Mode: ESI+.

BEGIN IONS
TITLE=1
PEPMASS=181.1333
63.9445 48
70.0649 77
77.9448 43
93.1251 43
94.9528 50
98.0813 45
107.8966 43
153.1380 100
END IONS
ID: Tentative composition C10H17N2O+. Some main peaks are unassigned, so the spectrum may be mixed. RT = 18.1 min Collision energy 50.

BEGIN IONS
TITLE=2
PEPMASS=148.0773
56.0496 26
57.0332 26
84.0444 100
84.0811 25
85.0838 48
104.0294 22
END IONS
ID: Low-mass fragments fit 84.0811 C5H10N+, 57.0332 C3H5O+, 56.0496 C3H6N+. Commonly read as 84.0811 (lysine or pipecolate immonium), though other structures fit. Formula: undetermined. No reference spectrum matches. The spectrum may be mixed. RT = 18.1 min Collision energy 50.

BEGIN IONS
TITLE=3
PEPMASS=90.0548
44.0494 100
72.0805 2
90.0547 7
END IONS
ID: [M+H]+ of C3H7NO2; best candidate, uncertain: Alanine, CC(N)C(=O)O. Likely class: Carboxylic acids and derivatives. RT = 18.1 min Collision energy 50.
Candidates for C3H7NO2 [M+H]+, with the chance of each: Alanine, CC(N)C(=O)O: 0.51; Sarcosine, CNCC(=O)O: 0.13; other: 0.36
Assigned peaks: 90.0547 C3H8NO2+ (precursor); 44.0494 C2H6N+

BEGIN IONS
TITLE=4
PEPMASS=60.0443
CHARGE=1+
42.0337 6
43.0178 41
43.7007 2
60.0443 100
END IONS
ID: Likely Acetamide, CC(N)=O (C2H5NO, [M+H]+). Likely class: Carboximidic acids and derivatives. RT = 18.1 min Collision energy 50.
Candidates for C2H5NO [M+H]+, with the chance of each: Acetamide, CC(N)=O: 0.81; other: 0.19
Assigned peaks: 60.0443 C2H6NO+ (precursor); 43.0178 C2H3O+; 42.0337 C2H4N+

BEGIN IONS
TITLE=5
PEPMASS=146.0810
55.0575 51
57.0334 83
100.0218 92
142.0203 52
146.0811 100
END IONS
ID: Tentative composition C6H12NO3+. Some main peaks are unassigned, so the spectrum may be mixed. RT = 18.1 min Collision energy 50.

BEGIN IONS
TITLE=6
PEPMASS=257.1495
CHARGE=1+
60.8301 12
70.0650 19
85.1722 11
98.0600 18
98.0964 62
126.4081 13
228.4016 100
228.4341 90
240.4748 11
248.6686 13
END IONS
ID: C12H21N2O4+; most likely C12H20N2O4 as [M+H]+. No structure assigned. Some main peaks are unassigned, so the spectrum may be mixed. The spectrum may be mixed. RT = 18.1 min Collision energy 50.

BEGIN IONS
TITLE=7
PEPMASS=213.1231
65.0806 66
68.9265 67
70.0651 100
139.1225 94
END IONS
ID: Tentative composition C10H17N2O3+. RT = 18.1 min Collision energy 50.
Candidates for C10H16N2O3 [M+H]+, with the chance of each: Pro-Pro, O=C(O)C1CCCN1C(=O)C1CCCN1: 0.05; prop-2-enyl (2S)-1-(2-aminoacetyl)pyrrolidine-2-carboxylate, C=CCOC(=O)C1CCCN1C(=O)CN: 0.03; O=C1NC(CCCO)C(=O)N2CCCC12 (in silico): 0.03; other: 0.89
Assigned peaks: 139.1225 C8H15N2+; 70.0651 C4H8N+

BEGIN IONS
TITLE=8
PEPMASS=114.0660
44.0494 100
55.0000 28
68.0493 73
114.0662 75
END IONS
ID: C4H8N3O+; most likely C4H7N3O as [M+H]+. No structure assigned. The spectrum may be mixed. RT = 18.1 min Collision energy 50.

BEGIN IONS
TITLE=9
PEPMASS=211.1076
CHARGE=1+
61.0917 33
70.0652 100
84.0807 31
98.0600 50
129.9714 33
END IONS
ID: Tentative composition C10H15N2O3+. The spectrum may be mixed. RT = 18.1 min Collision energy 50.
Candidates for C10H14N2O3 [M+H]+, with the chance of each: Cyclic-Pro-hyp, O=C1C2CC(O)CN2C(=O)C2CCCN12: 0.14; other: 0.86
Assigned peaks: 98.0600 C5H8NO+; 84.0807 C5H10N+; 70.0652 C4H8N+

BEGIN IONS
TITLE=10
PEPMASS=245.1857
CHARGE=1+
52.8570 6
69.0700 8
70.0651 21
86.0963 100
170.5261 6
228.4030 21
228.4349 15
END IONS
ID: [M+H]+ of C12H24N2O3; a weak lead is H-Leu-Ile-OH, CCC(C)C(NC(=O)C(N)CC(C)C)C(=O)O or something close to it. Likely class: Carboxylic acids and derivatives. RT = 18.2 min Collision energy 50.
Assigned peaks: 86.0963 C5H12N+; 70.0651 C4H8N+; 69.0700 C5H9+

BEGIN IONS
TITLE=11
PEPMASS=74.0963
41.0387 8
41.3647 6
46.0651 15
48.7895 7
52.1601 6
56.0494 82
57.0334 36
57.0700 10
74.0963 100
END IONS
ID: C4H12N+; most likely C4H11N as [M+H]+. No structure assigned. The spectrum may be mixed. RT = 18.2 min Collision energy 50.

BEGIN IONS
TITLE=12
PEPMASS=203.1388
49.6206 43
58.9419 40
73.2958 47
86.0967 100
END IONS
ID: Ion formula C9H19N2O3+; adduct and structure open. This scan alone may not settle the call. Some main peaks are unassigned, so the spectrum may be mixed. RT = 18.2 min Collision energy 50.

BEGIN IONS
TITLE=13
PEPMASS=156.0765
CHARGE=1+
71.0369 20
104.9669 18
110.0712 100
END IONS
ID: C6H10N3O2+; most likely C6H9N3O2 as [M+H]+. No structure assigned. RT = 18.2 min Collision energy 50.
Candidates for C6H9N3O2 [M+H]+, with the chance of each: histidine, NC(Cc1c[nH]cn1)C(=O)O: 0.37; other: 0.63
Assigned peaks: 110.0712 C5H8N3+

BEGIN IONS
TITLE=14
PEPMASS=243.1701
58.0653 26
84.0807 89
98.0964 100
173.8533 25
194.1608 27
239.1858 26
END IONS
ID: Tentative composition C12H23N2O3+. The spectrum may be mixed. RT = 18.2 min Collision energy 50.
Assigned peaks: 98.0964 C6H12N+; 84.0807 C5H10N+; 58.0653 C3H8N+

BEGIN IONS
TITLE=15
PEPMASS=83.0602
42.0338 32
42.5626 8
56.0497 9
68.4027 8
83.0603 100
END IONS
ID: Ion formula C4H7N2+; adduct and structure open. RT = 18.2 min Collision energy 50.
Assigned peaks: 83.0603 C4H7N2+ (precursor); 56.0497 C3H6N+; 42.0338 C2H4N+

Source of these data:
MS platform: Thermo Orbitrap Exploris 240
Sample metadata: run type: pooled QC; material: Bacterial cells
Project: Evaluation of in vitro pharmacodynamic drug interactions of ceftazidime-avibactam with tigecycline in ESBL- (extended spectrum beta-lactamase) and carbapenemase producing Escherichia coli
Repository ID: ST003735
